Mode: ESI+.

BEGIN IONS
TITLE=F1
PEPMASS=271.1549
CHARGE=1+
84.961 1
100.077 1
106.065 5 C7H8N+
108.070 4
123.092 100 C7H11N2+
124.077 1
124.097 7
149.073 5
156.175 6
192.912 2
248.902 2
253.068 9
266.914 1
END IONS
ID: Best ion formula, uncertain: C15H19N4O+. RT = 0.8 min.
Ranked candidates for C15H18N4O [M+H]+: 1,3-bis(5-amino-2-methylphenyl)urea, Cc1ccc(N)cc1NC(=O)Nc1cc(N)ccc1C: 0.23; 1,3-bis(3-amino-4-methylphenyl)urea, Cc1ccc(NC(=O)Nc2ccc(C)c(N)c2)cc1N: 0.07; something else: 0.70

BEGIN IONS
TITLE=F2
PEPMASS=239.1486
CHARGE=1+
84.961 7
87.045 3
88.040 4
88.076 15
89.060 100 C4H9O2+
90.064 4
107.072 2
116.967 2
123.093 2
126.093 9
130.983 7
133.086 49
140.108 3
149.072 4
151.088 8
151.099 3
155.001 7
170.997 2
173.012 7
177.114 3
192.080 32
194.946 14
195.014 3
195.125 8
196.030 4
197.029 38
200.921 3
203.915 2
209.088 3
209.106 15
215.922 3
217.002 4
217.959 17
218.001 4
218.931 6
239.152 4 C10H23O6+ (precursor)
END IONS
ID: Tentatively pentaethylene glycol, OCCOCCOCCOCCOCCO or a related isomer (C10H22O6, [M+H]+). RT = 0.8 min.
Ranked candidates for C10H22O6 [M+H]+: pentaethylene glycol, OCCOCCOCCOCCOCCO: 0.43; something else: 0.57

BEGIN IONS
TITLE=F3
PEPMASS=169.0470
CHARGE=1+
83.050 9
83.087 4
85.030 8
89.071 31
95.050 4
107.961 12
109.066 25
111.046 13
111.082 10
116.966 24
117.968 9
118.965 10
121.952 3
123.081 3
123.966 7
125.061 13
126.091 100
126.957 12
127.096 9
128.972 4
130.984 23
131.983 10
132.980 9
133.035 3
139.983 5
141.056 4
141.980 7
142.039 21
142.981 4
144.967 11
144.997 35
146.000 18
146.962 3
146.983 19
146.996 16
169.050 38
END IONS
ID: Best ion formula, uncertain: C6H10NaO4+. A better scan would help confirm this. Much of the strong signal is not assigned to this ion. RT = 0.9 min

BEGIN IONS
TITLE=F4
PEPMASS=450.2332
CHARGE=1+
83.051 4
83.087 1
111.044 9 C6H7O2+
127.077 1
129.056 2
155.070 100
156.074 11
166.856 1
173.081 21 C8H13O4+
180.061 1
195.121 1
199.099 2
203.812 1
214.900 1
216.010 1
217.107 18 C10H17O5+
217.793 1
218.112 1
261.137 4
269.714 1
308.994 1
345.156 1
389.180 13 C18H29O9+ (loss of C2H7NO)
390.192 2
433.149 5
433.207 100 C20H33O10+ (loss of NH3)
434.210 29
435.219 2
END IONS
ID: [M+NH4]+ of C20H32O10, probably 1,4,7,14,17,20-hexaoxacyclohexacosane-8,13,21,26-tetrone, O=C1CCCCC(=O)OCCOCCOC(=O)CCCCC(=O)OCCOCCO1. Class: Carboxylic acids and derivatives. RT = 0.9 min.
Ranked candidates for C20H32O10 [M+NH4]+: 1,4,7,14,17,20-hexaoxacyclohexacosane-8,13,21,26-tetrone, O=C1CCCCC(=O)OCCOCCOC(=O)CCCCC(=O)OCCOCCO1: 0.74; something else: 0.26

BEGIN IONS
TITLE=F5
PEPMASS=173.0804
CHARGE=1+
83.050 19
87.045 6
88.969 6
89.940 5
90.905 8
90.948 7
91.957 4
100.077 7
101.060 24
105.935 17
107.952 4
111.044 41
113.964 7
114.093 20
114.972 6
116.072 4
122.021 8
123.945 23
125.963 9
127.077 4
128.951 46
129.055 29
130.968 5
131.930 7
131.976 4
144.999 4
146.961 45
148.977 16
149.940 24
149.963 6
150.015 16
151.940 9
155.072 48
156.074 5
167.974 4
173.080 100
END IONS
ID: Best ion formula, uncertain: C8H13O4+. RT = 0.9 min

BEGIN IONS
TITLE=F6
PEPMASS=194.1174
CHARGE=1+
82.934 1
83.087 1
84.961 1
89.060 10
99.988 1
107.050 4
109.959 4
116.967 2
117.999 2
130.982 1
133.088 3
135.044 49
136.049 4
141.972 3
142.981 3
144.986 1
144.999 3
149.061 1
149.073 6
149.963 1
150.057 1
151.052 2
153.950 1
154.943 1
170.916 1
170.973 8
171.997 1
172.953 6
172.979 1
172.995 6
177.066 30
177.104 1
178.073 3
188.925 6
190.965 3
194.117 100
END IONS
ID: Composition C11H16NO2+; not identified further. RT = 0.9 min

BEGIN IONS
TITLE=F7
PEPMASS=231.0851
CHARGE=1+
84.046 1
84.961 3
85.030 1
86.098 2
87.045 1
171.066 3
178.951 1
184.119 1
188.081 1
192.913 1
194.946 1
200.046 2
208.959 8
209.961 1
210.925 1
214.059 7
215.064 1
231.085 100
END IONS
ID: Best ion formula, uncertain: C9H12N4NaO2+. A better scan would help confirm this. RT = 1.0 min

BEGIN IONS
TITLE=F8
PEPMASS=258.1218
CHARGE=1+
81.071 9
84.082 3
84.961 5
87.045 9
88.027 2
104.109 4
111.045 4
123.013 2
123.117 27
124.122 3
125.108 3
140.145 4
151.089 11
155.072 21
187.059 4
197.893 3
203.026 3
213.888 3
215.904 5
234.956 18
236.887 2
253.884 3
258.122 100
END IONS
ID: Composition C12H17N3NaO2+; not identified further. Another ion of the same compound would help confirm this. RT = 1.0 min

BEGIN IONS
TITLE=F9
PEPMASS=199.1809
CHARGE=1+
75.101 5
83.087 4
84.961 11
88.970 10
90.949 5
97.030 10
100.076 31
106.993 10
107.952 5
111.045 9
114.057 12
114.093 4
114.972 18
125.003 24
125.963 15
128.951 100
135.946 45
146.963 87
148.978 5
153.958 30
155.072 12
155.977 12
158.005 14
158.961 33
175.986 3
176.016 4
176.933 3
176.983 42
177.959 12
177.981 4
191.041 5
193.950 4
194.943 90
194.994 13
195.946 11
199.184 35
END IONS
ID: Best ion formula, uncertain: C11H23N2O+. The call may need more than this one scan. Much of the strong signal is not assigned to this ion. RT = 1.0 min

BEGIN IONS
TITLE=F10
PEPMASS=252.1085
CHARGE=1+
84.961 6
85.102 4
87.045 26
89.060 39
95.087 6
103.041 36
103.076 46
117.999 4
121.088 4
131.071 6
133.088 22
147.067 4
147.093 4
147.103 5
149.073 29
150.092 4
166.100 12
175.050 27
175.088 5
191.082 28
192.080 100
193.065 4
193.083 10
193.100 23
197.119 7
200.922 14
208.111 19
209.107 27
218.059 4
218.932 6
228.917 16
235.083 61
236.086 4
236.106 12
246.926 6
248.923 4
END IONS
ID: Best ion formula, uncertain: C10H14N5O3+. A better scan would help confirm this. RT = 1.0 min

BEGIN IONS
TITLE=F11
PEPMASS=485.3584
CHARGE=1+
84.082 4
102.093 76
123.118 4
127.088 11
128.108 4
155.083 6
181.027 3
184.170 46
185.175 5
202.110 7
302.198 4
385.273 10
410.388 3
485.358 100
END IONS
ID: Composition C26H49N2O6+; not identified further. A better scan would help confirm this. RT = 1.1 min

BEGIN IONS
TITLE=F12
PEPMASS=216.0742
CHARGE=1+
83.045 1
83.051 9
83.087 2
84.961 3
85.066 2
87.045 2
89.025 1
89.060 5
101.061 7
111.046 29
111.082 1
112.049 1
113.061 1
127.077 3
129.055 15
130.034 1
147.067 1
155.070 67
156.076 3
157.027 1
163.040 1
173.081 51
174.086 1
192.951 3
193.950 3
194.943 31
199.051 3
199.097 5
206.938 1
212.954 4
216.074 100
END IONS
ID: Composition C9H11N3NaO2+; not identified further. Another ion of the same compound would help confirm this. RT = 1.1 min

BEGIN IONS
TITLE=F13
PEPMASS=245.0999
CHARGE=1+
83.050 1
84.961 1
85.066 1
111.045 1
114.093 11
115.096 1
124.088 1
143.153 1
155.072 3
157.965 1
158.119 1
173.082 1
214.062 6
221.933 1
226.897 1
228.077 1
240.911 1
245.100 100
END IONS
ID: Best ion formula, uncertain: C10H14N4NaO2+. A better scan would help confirm this. RT = 1.1 min

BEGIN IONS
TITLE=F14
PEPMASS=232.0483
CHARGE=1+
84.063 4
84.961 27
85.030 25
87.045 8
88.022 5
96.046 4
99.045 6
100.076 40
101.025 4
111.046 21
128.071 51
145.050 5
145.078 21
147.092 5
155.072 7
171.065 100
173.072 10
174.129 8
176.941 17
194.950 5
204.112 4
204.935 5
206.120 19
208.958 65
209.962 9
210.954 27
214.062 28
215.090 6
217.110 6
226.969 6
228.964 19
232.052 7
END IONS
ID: Small ions: 100.076 C5H10NO+, 99.045 C5H7O2+, 87.045 C4H7O2+. RT = 1.1 min

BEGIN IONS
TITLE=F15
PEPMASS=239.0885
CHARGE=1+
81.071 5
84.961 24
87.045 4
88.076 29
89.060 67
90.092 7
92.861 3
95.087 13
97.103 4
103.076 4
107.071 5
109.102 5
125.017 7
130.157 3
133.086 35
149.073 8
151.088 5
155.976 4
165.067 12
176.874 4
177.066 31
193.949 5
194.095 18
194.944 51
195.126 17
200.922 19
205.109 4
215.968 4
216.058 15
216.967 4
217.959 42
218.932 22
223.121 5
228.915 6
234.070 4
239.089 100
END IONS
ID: Composition C10H16NaO5+; not identified further. Another ion of the same compound would help confirm this. Much of the strong signal is not assigned to this ion. RT = 1.1 min

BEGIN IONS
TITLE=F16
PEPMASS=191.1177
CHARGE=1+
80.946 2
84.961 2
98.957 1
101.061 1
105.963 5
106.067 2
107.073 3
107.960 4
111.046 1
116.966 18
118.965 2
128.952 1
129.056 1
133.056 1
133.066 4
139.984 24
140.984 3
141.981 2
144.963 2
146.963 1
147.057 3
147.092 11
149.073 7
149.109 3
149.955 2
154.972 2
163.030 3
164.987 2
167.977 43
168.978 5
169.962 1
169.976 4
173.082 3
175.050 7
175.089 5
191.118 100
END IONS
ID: Best ion formula, uncertain: C11H15N2O+. A better scan would help confirm this. RT = 1.1 min

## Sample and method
Organism: Homo sapiens
Acquired on: Q Exactive
Preparation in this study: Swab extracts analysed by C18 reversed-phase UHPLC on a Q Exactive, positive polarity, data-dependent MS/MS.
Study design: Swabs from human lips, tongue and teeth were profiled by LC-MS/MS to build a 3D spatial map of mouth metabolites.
Method: C18 RP-UHPLC, Q Exactive, positive mode
Material: mouth swab
Study: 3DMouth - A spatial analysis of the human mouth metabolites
